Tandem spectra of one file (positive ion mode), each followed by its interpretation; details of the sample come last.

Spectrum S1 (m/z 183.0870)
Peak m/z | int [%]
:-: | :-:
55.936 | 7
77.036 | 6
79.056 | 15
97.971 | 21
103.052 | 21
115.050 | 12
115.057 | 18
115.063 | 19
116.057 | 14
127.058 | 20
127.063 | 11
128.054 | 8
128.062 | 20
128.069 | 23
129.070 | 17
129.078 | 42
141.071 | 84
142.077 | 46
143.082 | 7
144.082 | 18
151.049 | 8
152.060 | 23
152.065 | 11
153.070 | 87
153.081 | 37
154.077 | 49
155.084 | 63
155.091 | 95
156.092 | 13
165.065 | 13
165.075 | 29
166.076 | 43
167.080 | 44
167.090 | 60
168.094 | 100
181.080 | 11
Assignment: Best ion formula, uncertain: C6H15O6+. Some main peaks are unassigned, so the spectrum may be mixed. It comes off at 391 s.

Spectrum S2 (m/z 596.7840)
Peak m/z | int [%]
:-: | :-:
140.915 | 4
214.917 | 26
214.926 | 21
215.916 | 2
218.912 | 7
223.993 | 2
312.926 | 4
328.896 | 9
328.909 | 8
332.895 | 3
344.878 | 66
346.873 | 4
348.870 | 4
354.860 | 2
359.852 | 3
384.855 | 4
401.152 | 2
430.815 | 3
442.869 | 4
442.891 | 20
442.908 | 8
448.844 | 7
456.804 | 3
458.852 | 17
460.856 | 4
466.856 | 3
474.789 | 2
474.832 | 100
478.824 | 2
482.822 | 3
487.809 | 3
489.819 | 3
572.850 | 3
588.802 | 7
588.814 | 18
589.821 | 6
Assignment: Reads as inorganic or metal-containing ion. It comes off at 22 s.

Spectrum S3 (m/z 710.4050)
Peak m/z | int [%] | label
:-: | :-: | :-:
86.106 | 11 | 
87.042 | 13 | 
87.052 | 9 | 
89.061 | 38 | C4H9O2+
103.036 | 35 | 
103.042 | 32 | 
131.069 | 20 | C6H11O3+
131.077 | 18 | 
133.081 | 42 | 
133.088 | 100 | 
147.062 | 21 | 
175.096 | 43 | 
177.115 | 72 | 
191.087 | 14 | 
191.100 | 19 | 
201.110 | 11 | C6H13N6O2+
235.116 | 19 | 
243.106 | 10 | 
251.155 | 14 | C17H19N2+
309.196 | 10 | C20H25N2O+
369.216 | 13 | 
381.133 | 10 | 
401.203 | 10 | 
411.227 | 10 | 
499.298 | 14 | 
541.203 | 13 | 
542.168 | 12 | 
545.086 | 9 | 
574.339 | 10 | 
644.201 | 9 | 
668.445 | 11 | 
675.384 | 26 | 
693.367 | 12 | 
693.394 | 36 | 
693.418 | 15 | 
710.402 | 45 | C33H56N7O10+ (precursor)
Assignment: Best ion formula, uncertain: C33H56N7O10+. The call may need more than this one scan. It comes off at 287 s.
Chance of each structure for C33H55N7O10 [M+H]+: CC(C)CC(NC(=O)C(NC(=O)C1CCCN1C(=O)C(N)CCC(=O)O)C(C)C)C(=O)NCC(=O)N1CCCC1C(=O)NC(C(=O)O)C(C)C: 0.26; not listed: 0.74

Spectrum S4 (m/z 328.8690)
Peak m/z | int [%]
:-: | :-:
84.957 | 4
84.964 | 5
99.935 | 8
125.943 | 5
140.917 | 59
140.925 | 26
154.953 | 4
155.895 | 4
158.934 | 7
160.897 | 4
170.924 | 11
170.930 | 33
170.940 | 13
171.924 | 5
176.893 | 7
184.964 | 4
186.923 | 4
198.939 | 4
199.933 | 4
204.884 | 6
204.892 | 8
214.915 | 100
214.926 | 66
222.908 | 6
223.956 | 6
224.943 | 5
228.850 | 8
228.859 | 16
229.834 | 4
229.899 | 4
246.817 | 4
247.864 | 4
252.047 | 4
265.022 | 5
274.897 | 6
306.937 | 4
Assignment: Reads as inorganic or metal-containing ion. It comes off at 24 s.

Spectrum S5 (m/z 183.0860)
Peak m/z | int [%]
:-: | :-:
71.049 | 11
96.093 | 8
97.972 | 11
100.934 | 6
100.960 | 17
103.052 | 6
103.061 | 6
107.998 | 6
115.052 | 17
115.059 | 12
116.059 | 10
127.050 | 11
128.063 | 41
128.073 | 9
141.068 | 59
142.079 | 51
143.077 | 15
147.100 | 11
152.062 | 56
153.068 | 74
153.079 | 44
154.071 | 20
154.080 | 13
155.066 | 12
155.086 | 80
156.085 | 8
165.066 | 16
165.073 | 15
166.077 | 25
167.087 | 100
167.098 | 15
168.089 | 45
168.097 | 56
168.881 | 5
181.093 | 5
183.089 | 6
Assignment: Best ion formula, uncertain: C6H15O6+. Some main peaks are unassigned, so the spectrum may be mixed. It comes off at 373 s.

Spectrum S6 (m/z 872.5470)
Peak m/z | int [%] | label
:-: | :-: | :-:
89.059 | 5 | C4H9O2+
131.075 | 1 | 
133.088 | 23 | 
159.113 | 1 | 
175.092 | 1 | 
175.102 | 4 | 
177.113 | 10 | C8H17O4+
219.127 | 1 | 
221.132 | 2 | C17H17+
221.144 | 5 | 
221.159 | 1 | 
265.165 | 4 | C12H25O6+
309.186 | 1 | 
309.201 | 1 | 
353.222 | 2 | 
355.232 | 1 | 
397.246 | 3 | C18H37O9+
441.268 | 3 | 
441.289 | 1 | 
529.330 | 2 | 
571.343 | 1 | 
617.390 | 1 | 
811.492 | 1 | 
812.497 | 3 | 
828.594 | 1 | 
855.518 | 45 | C38H79O20+ loss of NH3
856.527 | 17 | 
866.999 | 1 | 
872.545 | 100 | C38H82NO20+ (precursor)
Assignment: Best ion formula, uncertain: C38H82NO20+. It comes off at 314 s.

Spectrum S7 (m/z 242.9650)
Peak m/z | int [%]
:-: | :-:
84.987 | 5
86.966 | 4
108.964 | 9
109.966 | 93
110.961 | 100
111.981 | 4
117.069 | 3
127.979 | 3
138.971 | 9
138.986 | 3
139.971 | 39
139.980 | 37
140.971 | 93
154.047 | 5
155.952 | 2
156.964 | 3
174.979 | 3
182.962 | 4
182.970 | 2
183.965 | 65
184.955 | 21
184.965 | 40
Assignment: Reads as inorganic or metal-containing ion. It comes off at 21 s.

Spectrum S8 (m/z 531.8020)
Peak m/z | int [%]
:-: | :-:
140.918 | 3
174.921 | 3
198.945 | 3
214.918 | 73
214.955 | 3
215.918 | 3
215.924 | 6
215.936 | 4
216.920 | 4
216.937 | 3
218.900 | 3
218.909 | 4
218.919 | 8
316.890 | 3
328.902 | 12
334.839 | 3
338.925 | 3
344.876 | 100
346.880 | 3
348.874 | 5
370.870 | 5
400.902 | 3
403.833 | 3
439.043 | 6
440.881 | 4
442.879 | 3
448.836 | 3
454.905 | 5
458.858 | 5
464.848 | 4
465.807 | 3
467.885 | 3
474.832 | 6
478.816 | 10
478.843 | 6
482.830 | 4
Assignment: Reads as inorganic or metal-containing ion. It comes off at 22 s.

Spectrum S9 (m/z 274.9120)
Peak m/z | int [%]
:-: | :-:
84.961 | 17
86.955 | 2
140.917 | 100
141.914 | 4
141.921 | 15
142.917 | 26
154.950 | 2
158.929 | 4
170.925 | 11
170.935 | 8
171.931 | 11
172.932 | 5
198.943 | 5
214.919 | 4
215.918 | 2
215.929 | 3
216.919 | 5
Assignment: Reads as inorganic or metal-containing ion. It comes off at 21 s.

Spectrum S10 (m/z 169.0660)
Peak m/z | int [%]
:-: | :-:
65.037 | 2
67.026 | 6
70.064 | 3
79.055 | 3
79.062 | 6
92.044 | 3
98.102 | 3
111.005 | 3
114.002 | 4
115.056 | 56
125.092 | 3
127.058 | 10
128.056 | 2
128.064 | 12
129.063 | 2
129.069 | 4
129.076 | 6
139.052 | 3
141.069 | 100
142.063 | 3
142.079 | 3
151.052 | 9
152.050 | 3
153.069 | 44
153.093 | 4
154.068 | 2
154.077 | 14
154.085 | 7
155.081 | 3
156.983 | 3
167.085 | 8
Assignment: Best ion formula, uncertain: C12H9O+. It comes off at 208 s.

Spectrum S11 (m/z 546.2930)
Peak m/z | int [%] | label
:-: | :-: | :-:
89.058 | 63 | 
89.063 | 26 | 
90.061 | 10 | 
107.047 | 12 | 
120.079 | 11 | C8H10N+
131.066 | 13 | 
132.076 | 9 | C4H10N3O2+
133.086 | 100 | 
133.095 | 32 | 
157.088 | 26 | 
177.108 | 11 | 
177.118 | 15 | 
196.129 | 11 | C6H18N3O4+
215.131 | 14 | 
267.089 | 18 | 
279.012 | 13 | 
285.117 | 24 | C11H17N4O5+
319.188 | 8 | 
330.180 | 8 | 
353.192 | 13 | 
377.190 | 9 | 
385.971 | 13 | 
385.995 | 10 | 
403.664 | 13 | 
407.019 | 8 | 
411.211 | 14 | C20H31N2O7+
446.023 | 11 | 
446.203 | 8 | 
456.326 | 13 | 
487.783 | 9 | 
492.344 | 70 | 
493.346 | 24 | 
499.593 | 8 | 
501.257 | 9 | 
512.253 | 9 | C26H34N5O6+ loss of CH6O
516.200 | 17 | 
Assignment: Best ion formula, uncertain: C27H40N5O7+. The call may need more than this one scan. It comes off at 260 s.

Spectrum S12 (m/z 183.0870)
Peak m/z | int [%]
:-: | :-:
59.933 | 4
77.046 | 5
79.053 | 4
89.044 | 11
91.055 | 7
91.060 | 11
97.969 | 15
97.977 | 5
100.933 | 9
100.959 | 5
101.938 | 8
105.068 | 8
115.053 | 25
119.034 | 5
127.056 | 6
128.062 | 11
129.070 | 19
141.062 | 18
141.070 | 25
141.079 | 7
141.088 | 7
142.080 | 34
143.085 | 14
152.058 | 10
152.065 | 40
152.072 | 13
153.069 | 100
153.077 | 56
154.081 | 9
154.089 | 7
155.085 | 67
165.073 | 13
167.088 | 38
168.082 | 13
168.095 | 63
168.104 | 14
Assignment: Best ion formula, uncertain: C6H15O6+. Some main peaks are unassigned, so the spectrum may be mixed. It comes off at 390 s.

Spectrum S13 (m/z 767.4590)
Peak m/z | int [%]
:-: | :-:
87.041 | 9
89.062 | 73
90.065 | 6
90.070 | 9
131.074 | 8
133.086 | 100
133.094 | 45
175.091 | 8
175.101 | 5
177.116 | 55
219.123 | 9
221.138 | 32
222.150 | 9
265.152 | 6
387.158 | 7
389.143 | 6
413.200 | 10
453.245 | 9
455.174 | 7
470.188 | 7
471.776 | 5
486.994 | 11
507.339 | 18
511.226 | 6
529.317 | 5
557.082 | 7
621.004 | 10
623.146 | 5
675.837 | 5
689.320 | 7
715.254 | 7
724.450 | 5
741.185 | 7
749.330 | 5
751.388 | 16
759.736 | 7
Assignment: Likely HO-PEG17-OH, OCCOCCOCCOCCOCCOCCOCCOCCOCCOCCOCCOCCOCCOCCOCCOCCOCCO or a close isomer (C34H70O18, [M+H]+). Some main peaks are unassigned, so the spectrum may be mixed. It comes off at 303 s.

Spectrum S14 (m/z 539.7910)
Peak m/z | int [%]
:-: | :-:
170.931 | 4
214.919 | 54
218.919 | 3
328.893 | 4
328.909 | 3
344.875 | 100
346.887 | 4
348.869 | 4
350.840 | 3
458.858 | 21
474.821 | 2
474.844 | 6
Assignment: Reads as inorganic or metal-containing ion. It comes off at 23 s.

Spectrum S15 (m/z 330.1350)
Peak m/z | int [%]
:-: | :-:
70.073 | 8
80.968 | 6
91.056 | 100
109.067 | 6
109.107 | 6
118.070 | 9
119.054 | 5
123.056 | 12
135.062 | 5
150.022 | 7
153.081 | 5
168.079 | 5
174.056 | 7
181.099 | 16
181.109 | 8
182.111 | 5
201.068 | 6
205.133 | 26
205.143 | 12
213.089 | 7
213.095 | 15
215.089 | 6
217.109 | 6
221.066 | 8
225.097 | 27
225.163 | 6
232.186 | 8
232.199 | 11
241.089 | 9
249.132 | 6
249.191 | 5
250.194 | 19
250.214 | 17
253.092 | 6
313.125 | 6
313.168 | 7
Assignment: Best ion formula, uncertain: C18H20NO5+. A better scan would help confirm this. Some main peaks are unassigned, so the spectrum may be mixed. It comes off at 243 s.

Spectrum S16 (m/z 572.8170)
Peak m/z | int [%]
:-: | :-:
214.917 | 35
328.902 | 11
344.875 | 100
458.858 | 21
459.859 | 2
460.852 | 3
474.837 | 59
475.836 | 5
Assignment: Reads as inorganic or metal-containing ion. It comes off at 22 s.

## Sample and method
Source given for the study: cover crops
Preparation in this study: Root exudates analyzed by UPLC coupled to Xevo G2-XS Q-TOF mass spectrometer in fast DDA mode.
Sample: material: root exudate
Study: CoverCrop RootExudates LCMS/MS DDA
Keywords: cover crops
